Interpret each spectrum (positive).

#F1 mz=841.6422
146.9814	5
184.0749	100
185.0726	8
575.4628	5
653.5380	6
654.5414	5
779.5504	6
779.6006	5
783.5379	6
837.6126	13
Tentative composition C47H90N2O8P+. This scan alone may not settle the call. Retention 641 s.

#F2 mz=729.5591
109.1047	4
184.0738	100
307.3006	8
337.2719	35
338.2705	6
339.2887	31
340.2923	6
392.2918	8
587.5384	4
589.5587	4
Composition C41H79NO7P+; not identified further. What was isolated is the M+1 isotope of that ion. Retention 640 s.

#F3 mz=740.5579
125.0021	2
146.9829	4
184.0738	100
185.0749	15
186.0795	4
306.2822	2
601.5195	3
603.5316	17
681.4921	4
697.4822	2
Likely the lipid PC O-34:4 (C42H78NO7P, [M+H]+). Retention 646 s.

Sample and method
Species: Homo sapiens
Mass spectrometer: maXis
This injection: extract: ethyl acetate and methanol; material: sputum; clinical group: cystic fibrosis; method: Bruker maXis Impact II, C18 reversed-phase LC-MS/MS
Project: Longitudinal CF Sputum Samples
Tags: Cystic Fibrosis
Accession: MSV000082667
